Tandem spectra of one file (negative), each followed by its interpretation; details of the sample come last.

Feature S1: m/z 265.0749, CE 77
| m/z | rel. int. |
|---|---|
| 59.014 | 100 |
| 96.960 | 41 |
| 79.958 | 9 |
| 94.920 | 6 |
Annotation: Best ion formula, uncertain: C10H17O6S-. This scan alone may not settle the call. Elutes at 0.0 min.
Annotated peaks: 59.014 C2H3O2- | 96.960 HO4S-

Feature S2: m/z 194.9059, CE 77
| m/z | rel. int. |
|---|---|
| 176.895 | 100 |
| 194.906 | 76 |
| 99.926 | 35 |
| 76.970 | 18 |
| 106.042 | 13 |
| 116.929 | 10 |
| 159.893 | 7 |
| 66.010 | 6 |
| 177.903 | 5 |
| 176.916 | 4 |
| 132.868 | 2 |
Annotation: Likely inorganic or metal-containing ion. Elutes at 0.0 min.

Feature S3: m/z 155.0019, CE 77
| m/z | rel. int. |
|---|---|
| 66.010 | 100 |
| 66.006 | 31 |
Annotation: Best ion formula, uncertain: C3H7O5S-. This scan alone may not settle the call. Elutes at 0.0 min.

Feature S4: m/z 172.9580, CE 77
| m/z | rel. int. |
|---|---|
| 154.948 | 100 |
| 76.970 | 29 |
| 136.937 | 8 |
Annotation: Composition C2H5O5S2-; not identified further. This scan alone may not settle the call. Elutes at 0.0 min.
Annotated peaks: 76.970 CHO2S- (CH4O3S lost) | 136.937 C2HO3S2- (2 H2O lost) | 154.948 C2H3O4S2- (H2O lost)

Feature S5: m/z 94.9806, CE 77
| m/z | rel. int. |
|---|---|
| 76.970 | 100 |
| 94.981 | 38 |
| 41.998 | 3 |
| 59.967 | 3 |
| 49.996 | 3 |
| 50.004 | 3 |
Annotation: CH3O3S-; most likely CH4O3S as [M-H]-. No structure assigned. This scan alone may not settle the call. Elutes at 0.1 min.
Annotated peaks: 76.970 CHO2S- (H2O lost) | 94.981 precursor
Structure candidates for CH4O3S [M-H]-, most likely first: 0.29 Methanesulfonic acid, CS(=O)(=O)O | 0.04 C=S(=O)(O)O | 0.67 something else

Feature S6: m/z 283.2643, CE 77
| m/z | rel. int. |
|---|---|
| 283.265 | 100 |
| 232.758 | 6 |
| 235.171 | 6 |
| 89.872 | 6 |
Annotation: Composition C18H35O2-; not identified further. Elutes at 0.1 min.

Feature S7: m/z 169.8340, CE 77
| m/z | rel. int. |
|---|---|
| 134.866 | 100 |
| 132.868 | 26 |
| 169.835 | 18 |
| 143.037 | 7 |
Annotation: Likely inorganic or metal-containing ion. This scan alone may not settle the call. Elutes at 0.1 min.

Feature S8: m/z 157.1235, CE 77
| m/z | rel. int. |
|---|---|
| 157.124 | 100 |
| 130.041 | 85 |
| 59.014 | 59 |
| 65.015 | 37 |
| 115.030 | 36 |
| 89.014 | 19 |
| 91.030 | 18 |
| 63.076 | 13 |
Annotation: C9H17O2-; most likely C9H18O2 as [M-H]-. No structure assigned. The spectrum may be mixed. Elutes at 0.1 min.

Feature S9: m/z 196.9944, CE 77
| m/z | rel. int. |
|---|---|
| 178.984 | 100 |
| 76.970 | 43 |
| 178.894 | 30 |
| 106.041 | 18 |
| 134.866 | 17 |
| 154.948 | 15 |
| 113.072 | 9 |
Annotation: Likely inorganic or metal-containing ion. Elutes at 0.1 min.

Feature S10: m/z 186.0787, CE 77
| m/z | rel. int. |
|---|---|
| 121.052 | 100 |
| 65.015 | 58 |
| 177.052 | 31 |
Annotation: C9H8N5-; most likely C9H9N5 as [M-H]-. No structure assigned. Elutes at 0.1 min.
Annotated peaks: 65.015 C3HN2- | 121.052 C5H5N4- (C4H3N lost)
Structure candidates for C9H9N5 [M-H]-, most likely first: 0.14 Cc1cc(N)n2nc(C)c(C#N)c2n1 | 0.86 something else

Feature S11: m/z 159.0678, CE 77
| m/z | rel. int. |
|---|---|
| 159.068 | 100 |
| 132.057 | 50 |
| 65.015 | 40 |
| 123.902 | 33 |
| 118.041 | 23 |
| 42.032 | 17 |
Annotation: C8H7N4-; most likely C8H8N4 as [M-H]-. No structure assigned. Elutes at 0.1 min.
Annotated peaks: 65.015 C3HN2- (C5H6N2 lost) | 118.041 C6H4N3- (C2H3N lost) | 132.057 C7H6N3- (HCN lost) | 159.068 precursor

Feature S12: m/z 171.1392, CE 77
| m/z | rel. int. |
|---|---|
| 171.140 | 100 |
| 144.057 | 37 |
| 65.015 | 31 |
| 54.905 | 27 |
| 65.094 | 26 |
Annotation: Composition C10H19O2-; not identified further. The spectrum may be mixed. Elutes at 0.1 min.

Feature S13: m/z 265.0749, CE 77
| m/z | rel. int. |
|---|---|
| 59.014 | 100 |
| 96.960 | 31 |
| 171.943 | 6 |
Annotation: Best ion formula, uncertain: C10H17O6S-. Elutes at 0.1 min.
Annotated peaks: 59.014 C2H3O2- | 96.960 HO4S-

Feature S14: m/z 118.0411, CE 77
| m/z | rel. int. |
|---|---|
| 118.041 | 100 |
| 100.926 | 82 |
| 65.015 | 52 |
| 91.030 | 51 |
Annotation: C6H4N3-; most likely C6H5N3 as [M-H]-. No structure assigned. The spectrum may be mixed. Elutes at 0.1 min.
Annotated peaks: 65.015 C3HN2- (C3H3N lost) | 91.030 C5H3N2- (HCN lost) | 118.041 precursor
Structure candidates for C6H5N3 [M-H]-, most likely first: 0.10 1H-imidazo[4,5-b]pyridine, c1cnc2nc[nH]c2c1 | 0.90 something else

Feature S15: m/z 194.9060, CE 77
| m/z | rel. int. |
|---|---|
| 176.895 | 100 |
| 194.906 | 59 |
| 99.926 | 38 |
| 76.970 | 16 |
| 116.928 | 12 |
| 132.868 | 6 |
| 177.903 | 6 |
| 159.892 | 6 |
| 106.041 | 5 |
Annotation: Likely inorganic or metal-containing ion. Elutes at 0.1 min.

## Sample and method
Instrument: Thermo Orbitrap Exploris 240
Run type: pooled QC
Sample: material: Bacterial cells
Title: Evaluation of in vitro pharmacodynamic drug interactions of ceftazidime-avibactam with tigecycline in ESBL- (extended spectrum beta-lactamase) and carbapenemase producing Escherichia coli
